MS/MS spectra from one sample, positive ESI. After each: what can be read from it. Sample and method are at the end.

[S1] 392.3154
67.055=76 [C5H7+] | 81.070=177 [C6H9+] | 83.086=70 [C6H11+]
93.070=91 [C7H9+] | 95.086=161 [C7H11+] | 99.044=63 [C5H7O2+]
105.070=57 [C8H9+] | 107.086=185 [C8H11+] | 109.101=202 [C8H13+]
119.085=85 [C9H11+] | 121.101=142 [C9H13+] | 133.101=118 [C10H13+]
135.117=156 [C10H15+] | 145.101=63 [C11H13+] | 147.117=218 [C11H15+]
149.133=140 [C11H17+] | 161.132=129 [C12H17+] | 163.148=108 [C12H19+]
175.148=109 [C13H19+] | 193.122=63 [C12H17O2+ loss of C12H25NO] | 195.138=58 [C12H19O2+ loss of C12H23NO]
201.164=78 [C15H21+ loss of C9H21NO3] | 207.137=62 [C13H19O2+ loss of C11H23NO] | 215.179=125 [C16H23+ loss of C8H19NO3]
221.153=89 [C14H21O2+ loss of C10H21NO] | 247.169=129 [C16H23O2+ loss of C8H19NO] | 261.185=97 [C17H25O2+ loss of C7H17NO]
263.200=71 [C17H27O2+ loss of C7H15NO] | 275.201=95 [C18H27O2+ loss of C6H15NO] | 321.258=76 [C24H33+ loss of H9NO3]
338.250=61 | 339.268=64 [C24H35O+ loss of 2 H2O + NH3] | 356.261=154
357.279=906 [C24H37O2+ loss of H2O + NH3] | 374.306=999 | 392.320=231 [C24H42NO3+ precursor]
Composition C24H42NO3+; not identified further. Class: Steroids and steroid derivatives. It comes off at 4.6 min.

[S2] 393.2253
71.050=91 [C4H7O+] | 81.070=81 [C6H9+] | 83.049=107 [C5H7O+]
85.065=65 [C5H9O+] | 93.070=88 [C7H9+] | 95.049=61 [C6H7O+]
95.086=95 [C7H11+] | 99.044=167 [C5H7O2+] | 99.081=65 [C6H11O+]
107.086=146 [C8H11+] | 109.065=80 [C7H9O+] | 109.101=83 [C8H13+]
111.080=62 [C7H11O+] | 119.085=75 [C9H11+] | 121.101=83 [C9H13+]
123.080=80 [C8H11O+] | 125.096=136 [C8H13O+] | 127.112=167 [C8H15O+]
133.101=80 [C10H13+] | 135.080=67 [C9H11O+] | 139.076=59 [C8H11O2+]
147.117=103 [C11H15+] | 149.096=76 [C10H13O+] | 155.106=79 [C9H15O2+]
159.117=85 [C12H15+] | 161.097=66 [C11H13O+] | 163.111=69 [C11H15O+]
165.128=59 [C11H17O+] | 167.107=58 [C10H15O2+] | 183.101=67 [C10H15O3+]
187.112=63 [C13H15O+] | 205.123=109 [C13H17O2+ loss of C9H16O4] | 223.133=125 [C13H19O3+ loss of C9H14O3]
233.115=474 | 375.256=87 | 393.225=999 [C22H33O6+ precursor]
Tentative composition C22H33O6+. Another ion of the same compound would help confirm this. It comes off at 4.7 min.

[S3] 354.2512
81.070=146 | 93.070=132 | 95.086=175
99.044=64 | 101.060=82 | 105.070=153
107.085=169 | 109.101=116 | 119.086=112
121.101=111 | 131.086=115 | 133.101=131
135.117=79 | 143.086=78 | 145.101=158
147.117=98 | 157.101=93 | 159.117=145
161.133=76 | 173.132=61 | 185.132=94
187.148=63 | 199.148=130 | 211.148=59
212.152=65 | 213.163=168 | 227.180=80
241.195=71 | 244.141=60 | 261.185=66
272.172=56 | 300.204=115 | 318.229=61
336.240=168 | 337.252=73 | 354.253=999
Tentative composition C24H33O2+. The selected precursor is its M+1 isotope peak. It comes off at 4.7 min.

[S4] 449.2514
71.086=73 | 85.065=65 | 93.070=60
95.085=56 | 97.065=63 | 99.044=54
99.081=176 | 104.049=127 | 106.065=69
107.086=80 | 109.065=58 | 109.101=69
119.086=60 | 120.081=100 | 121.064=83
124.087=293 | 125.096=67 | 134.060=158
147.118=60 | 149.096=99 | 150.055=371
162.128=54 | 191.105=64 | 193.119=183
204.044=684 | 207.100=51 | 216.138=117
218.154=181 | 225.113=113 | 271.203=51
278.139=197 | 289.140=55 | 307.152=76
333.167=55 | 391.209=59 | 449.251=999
Low-mass fragments fit 162.128 C11H16N+, 149.096 C10H13O+, 125.096 C8H13O+, 124.087 C6H10N3+, 121.064 C8H9O+, 120.081 C8H10N+, 119.086 C9H11+, 109.101 C8H13+, 109.065 C7H9O+, 107.086 C8H11+, 106.065 C7H8N+, 104.049 C7H6N+, 99.081 C6H11O+, 99.044 C5H7O2+, 97.065 C6H9O+, 95.085 C7H11+, 93.070 C7H9+, 85.065 C5H9O+, 71.086 C5H11+. It comes off at 4.7 min.

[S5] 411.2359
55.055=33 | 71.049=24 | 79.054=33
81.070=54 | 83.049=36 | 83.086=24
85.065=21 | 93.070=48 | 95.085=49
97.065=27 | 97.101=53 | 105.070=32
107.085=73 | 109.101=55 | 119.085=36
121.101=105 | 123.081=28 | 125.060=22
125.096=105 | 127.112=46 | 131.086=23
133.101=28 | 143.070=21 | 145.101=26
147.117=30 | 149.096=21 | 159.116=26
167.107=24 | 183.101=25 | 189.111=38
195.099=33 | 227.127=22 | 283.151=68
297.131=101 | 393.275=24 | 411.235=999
Low-mass fragments fit 167.107 C10H15O2+, 159.116 C12H15+, 149.096 C10H13O+, 147.117 C11H15+, 145.101 C11H13+, 143.070 C7H11O3+, 133.101 C10H13+, 131.086 C10H11+, 127.112 C8H15O+, 125.096 C8H13O+, 125.060 C7H9O2+, 123.081 C8H11O+, 121.101 C9H13+, 119.085 C9H11+, 109.101 C8H13+, 107.085 C8H11+, 105.070 C8H9+, 97.101 C7H13+, 97.065 C6H9O+, 95.085 C7H11+, 93.070 C7H9+, 85.065 C5H9O+, 83.086 C6H11+, 83.049 C5H7O+, 81.070 C6H9+, 79.054 C6H7+, 71.049 C4H7O+, 55.055 C4H7+. It comes off at 4.7 min.

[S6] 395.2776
69.034=221 [C4H5O+] | 71.049=123 [C4H7O+] | 81.070=142 [C6H9+]
85.065=162 [C5H9O+] | 93.070=177 [C7H9+] | 95.086=154 [C7H11+]
99.044=106 [C5H7O2+] | 99.080=155 [C6H11O+] | 105.070=122 [C8H9+]
107.086=231 [C8H11+] | 109.065=113 [C7H9O+] | 109.101=175 [C8H13+]
119.086=159 [C9H11+] | 121.101=112 [C9H13+] | 123.080=184 [C8H11O+]
125.096=999 [C8H13O+] | 127.075=91 [C7H11O2+] | 127.112=295 [C8H15O+]
133.101=179 [C10H13+] | 145.101=131 [C11H13+] | 147.117=167 [C11H15+]
149.096=136 [C10H13O+] | 151.112=141 [C10H15O+] | 155.106=214 [C9H15O2+]
159.117=104 [C12H15+] | 163.112=143 [C11H15O+] | 165.127=194 [C11H17O+]
173.132=126 [C13H17+] | 183.138=93 [C11H19O2+] | 189.127=165 [C13H17O+]
193.159=144 [C13H21O+] | 209.153=144 [C13H21O2+ loss of C10H18O3] | 221.154=107 [C14H21O2+ loss of C9H18O3]
265.180=107 [C16H25O3+ loss of C7H14O2] | 359.259=121 [C23H35O3+ loss of 2 H2O] | 377.272=138
Tentative composition C23H39O5+. A better scan would help confirm this. It comes off at 4.7 min.

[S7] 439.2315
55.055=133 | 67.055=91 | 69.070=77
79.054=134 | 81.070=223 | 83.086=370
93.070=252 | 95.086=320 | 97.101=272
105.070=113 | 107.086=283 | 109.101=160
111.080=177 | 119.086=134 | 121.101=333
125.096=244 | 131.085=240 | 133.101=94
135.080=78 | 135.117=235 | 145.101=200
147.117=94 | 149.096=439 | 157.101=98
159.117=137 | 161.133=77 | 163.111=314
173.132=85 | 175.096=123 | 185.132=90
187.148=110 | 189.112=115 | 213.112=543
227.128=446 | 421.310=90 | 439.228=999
Tentative formulas, best first: C23H35O8+, score 0.51. If C23H35O8+: main product ions: 227.128 C12H19O4+, 213.112 C11H17O4+, 189.112 C9H17O4+, 187.148 C14H19+, 185.132 C14H17+, 175.096 C8H15O4+, 173.132 C13H17+, 163.111 C11H15O+, 161.133 C12H17+, 159.117 C12H15+, 157.101 C12H13+, 149.096 C10H13O+, 147.117 C11H15+, 145.101 C11H13+, 135.117 C10H15+, 135.080 C9H11O+, 133.101 C10H13+, 131.085 C10H11+, 125.096 C8H13O+, 121.101 C9H13+, 119.086 C9H11+, 111.080 C7H11O+, 109.101 C8H13+, 107.086 C8H11+, 105.070 C8H9+, 97.101 C7H13+, 95.086 C7H11+, 93.070 C7H9+, 83.086 C6H11+, 81.070 C6H9+, 79.054 C6H7+, 69.070 C5H9+, 67.055 C5H7+, 55.055 C4H7+. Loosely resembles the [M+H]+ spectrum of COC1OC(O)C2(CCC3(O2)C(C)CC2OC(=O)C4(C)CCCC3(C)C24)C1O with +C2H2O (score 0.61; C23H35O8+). It comes off at 4.8 min.

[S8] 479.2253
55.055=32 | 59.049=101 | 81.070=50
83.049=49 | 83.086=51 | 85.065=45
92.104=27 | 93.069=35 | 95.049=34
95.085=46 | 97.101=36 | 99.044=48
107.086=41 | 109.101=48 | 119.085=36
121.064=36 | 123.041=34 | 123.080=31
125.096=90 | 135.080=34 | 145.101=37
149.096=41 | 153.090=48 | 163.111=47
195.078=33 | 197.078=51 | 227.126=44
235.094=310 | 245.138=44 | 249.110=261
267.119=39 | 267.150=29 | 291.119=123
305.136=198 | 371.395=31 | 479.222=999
Low-mass fragments fit 163.111 C11H15O+, 149.096 C10H13O+, 145.101 C11H13+, 125.096 C8H13O+, 121.064 C8H9O+, 119.085 C9H11+, 107.086 C8H11+, 99.044 C5H7O2+, 95.085 C7H11+, 93.069 C7H9+, 85.065 C5H9O+, 83.086 C6H11+, 83.049 C5H7O+, 81.070 C6H9+, 59.049 C3H7O+, 55.055 C4H7+. It comes off at 4.8 min.

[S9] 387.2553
55.055=201 [C4H7+] | 57.034=34 | 67.055=114 [C5H7+]
69.034=42 [C4H5O+] | 69.070=49 [C5H9+] | 79.054=100 [C6H7+]
81.070=91 [C6H9+] | 83.049=36 | 83.086=188 [C6H11+]
93.070=53 [C7H9+] | 95.086=43 [C7H11+] | 97.101=680 [C7H13+]
107.086=192 [C8H11+] | 109.101=45 [C8H13+] | 111.081=33
119.085=29 | 121.101=29 | 123.080=33
125.096=910 [C8H13O+] | 135.080=86 [C9H11O+] | 143.107=143 [C8H15O2+]
145.101=30 | 153.091=154 [C9H13O2+] | 159.117=34
171.102=186 [C9H15O3+] | 189.112=999 [C9H17O4+ loss of C15H18] | 213.163=27
227.125=39 | 277.180=34 | 295.190=49 [C17H27O4+ loss of C7H8]
305.226=32 | 323.236=42 | 333.220=48 [C24H29O+ loss of 3 H2O]
341.248=35 | 351.232=176 [C24H31O2+ loss of 2 H2O] | 369.243=280 [C24H33O3+ loss of H2O]
Tentative composition C24H35O4+. It comes off at 4.8 min.

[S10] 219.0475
53.039=128 [C4H5+ loss of C8H6O2S] | 77.039=97 [C6H5+ phenyl] | 95.049=987 [C6H7O+ loss of C6H4OS]
105.045=214 | 141.000=999 [C6H5O2S+ (*S(=O)(=O)c1ccccc1)] | 219.047=603 [C12H11O2S+ precursor]
Likely Diphenylsulfone, O=S(=O)(c1ccccc1)c1ccccc1 (C12H10O2S, [M+H]+). Class: Benzene and substituted derivatives. It comes off at 4.8 min.
Structure candidates for C12H10O2S [M+H]+, most likely first: 0.90 Diphenylsulfone, O=S(=O)(c1ccccc1)c1ccccc1; 0.10 other

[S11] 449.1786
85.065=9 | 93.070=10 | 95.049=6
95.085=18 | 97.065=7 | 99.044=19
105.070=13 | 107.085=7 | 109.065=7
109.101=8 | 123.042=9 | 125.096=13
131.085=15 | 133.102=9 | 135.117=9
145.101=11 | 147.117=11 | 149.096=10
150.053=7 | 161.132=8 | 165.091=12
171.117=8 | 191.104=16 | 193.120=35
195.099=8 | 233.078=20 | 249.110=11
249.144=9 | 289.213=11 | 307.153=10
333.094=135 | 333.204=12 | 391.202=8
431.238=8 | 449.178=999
Tentative composition C23H29O9+. A better scan would help confirm this. It comes off at 4.8 min.

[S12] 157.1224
55.018=90 [C3H3O+ loss of C6H14O] | 55.055=571 [C4H7+ loss of C5H10O2] | 56.965=45
57.034=110 [C3H5O+ loss of C6H12O] | 57.070=96 [C4H9+ loss of C5H8O2] | 67.055=204 [C5H7+ loss of C4H10O2]
69.070=997 [C5H9+ loss of C4H8O2] | 71.050=45 [C4H7O+ loss of C5H10O] | 71.086=152 [C5H11+ loss of C4H6O2]
74.938=63 | 79.055=255 [C6H7+ loss of C3H10O2] | 81.070=185 [C6H9+ loss of C3H8O2]
83.049=587 [C5H7O+ loss of C4H10O] | 83.086=282 [C6H11+ loss of C3H6O2] | 87.044=47 [C4H7O2+ loss of C5H10]
91.054=68 [C7H7+ loss of C2H10O2] | 93.070=516 [C7H9+ loss of C2H8O2] | 95.049=63 [C6H7O+ loss of C3H10O]
95.085=334 [C7H11+ loss of C2H6O2] | 97.065=340 [C6H9O+ loss of C3H8O] | 97.101=376 [C7H13+ loss of C2H4O2]
99.044=999 [C5H7O2+ loss of C4H10] | 99.081=101 [C6H11O+ loss of C3H6O] | 111.081=54 [C7H11O+ loss of C2H6O]
111.117=59 [C8H15+ loss of CH2O2] | 115.112=49 [C7H15O+ loss of C2H2O] | 115.964=118
121.101=227 [C9H13+ loss of 2 H2O] | 125.003=89 | 129.070=451
133.975=77 | 139.075=63 | 139.112=386 [C9H15O+ loss of H2O]
141.070=58 | 142.078=897 | 157.121=265 [C9H17O2+ precursor]
Likely formula C9H16O2 ([M+H]+, ion C9H17O2+). It comes off at 4.8 min.
Structure candidates for C9H16O2 [M+H]+, most likely first: 0.08 Delta-nonalactone, CCCCC1CCCC(=O)O1; 0.04 Allyl hexanoate, C=CCOC(=O)CCCCC; 0.88 other

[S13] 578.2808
67.055=50 [C5H7+] | 71.049=48 [C4H7O+] | 79.054=86 [C6H7+]
81.070=127 [C6H9+] | 83.049=111 [C5H7O+] | 91.054=108 [C7H7+]
93.070=83 [C7H9+] | 95.049=813 [C6H7O+] | 105.070=63 [C8H9+]
109.065=31 | 117.070=259 [C9H9+] | 119.086=87 [C9H11+]
121.065=115 [C8H9O+] | 128.062=44 | 129.070=95 [C10H9+]
131.086=169 [C10H11+] | 135.080=32 | 141.070=64 [C11H9+]
142.077=29 | 143.085=999 [C11H11+] | 145.064=37
147.080=115 [C10H11O+] | 155.085=148 [C12H11+] | 157.101=161 [C12H13+]
159.080=50 [C11H11O+] | 159.117=398 [C12H15+] | 168.094=36
173.096=65 [C12H13O+] | 183.117=259 [C14H15+] | 201.127=909 [C14H17O+]
202.132=31 | 219.138=42 [C14H19O2+] | 261.149=178 [C16H21O3+]
321.170=92 [C18H25O5+] | 381.189=54 [C20H29O7+ loss of C6H15NO6] | 441.208=32
Likely formula C26H40O13 ([M+NH4]+, ion C26H44NO13+). It comes off at 4.8 min.

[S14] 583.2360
67.055=65 [C5H7+] | 70.012=52 | 71.050=47 [C4H7O+]
75.077=63 | 79.054=153 [C6H7+] | 81.070=113 [C6H9+]
83.049=93 [C5H7O+] | 91.054=128 [C7H7+] | 93.070=92 [C7H9+]
95.049=409 [C6H7O+] | 97.064=50 [C6H9O+] | 103.937=62
105.070=106 [C8H9+] | 117.070=269 [C9H9+] | 119.085=59 [C9H11+]
121.065=134 [C8H9O+] | 123.042=92 [C5H8NaO2+] | 128.062=106 [C10H8+•]
129.070=62 [C10H9+] | 131.086=153 [C10H11+] | 135.080=68 [C9H11O+]
141.069=106 [C11H9+] | 143.086=999 [C11H11+] | 147.080=138 [C10H11O+]
155.086=139 [C12H11+] | 157.101=143 [C12H13+] | 159.117=178 [C12H15+]
183.117=160 [C14H15+] | 201.128=581 [C14H17O+] | 223.110=88 [C14H16NaO+]
283.131=181 [C16H20NaO3+] | 343.153=224 | 403.171=368
463.193=567 [C22H32NaO9+ loss of C4H8O4] | 523.214=610 [C24H36NaO11+ loss of C2H4O2] | 583.236=614 [C26H40NaO13+ precursor]
Tentative composition C26H40NaO13+. It comes off at 4.8 min.

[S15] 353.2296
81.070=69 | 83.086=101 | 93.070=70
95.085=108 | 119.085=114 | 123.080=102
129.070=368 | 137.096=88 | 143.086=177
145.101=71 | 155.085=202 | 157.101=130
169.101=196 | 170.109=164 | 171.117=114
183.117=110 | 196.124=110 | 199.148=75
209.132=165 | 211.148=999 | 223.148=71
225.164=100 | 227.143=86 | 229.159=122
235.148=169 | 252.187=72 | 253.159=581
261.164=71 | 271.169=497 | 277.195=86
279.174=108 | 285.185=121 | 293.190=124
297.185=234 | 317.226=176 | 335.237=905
Tentative composition C18H34NaO5+. A better scan would help confirm this. It comes off at 4.8 min.

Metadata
Source given for the study: environmental samples
MS platform: Q Exactive
Run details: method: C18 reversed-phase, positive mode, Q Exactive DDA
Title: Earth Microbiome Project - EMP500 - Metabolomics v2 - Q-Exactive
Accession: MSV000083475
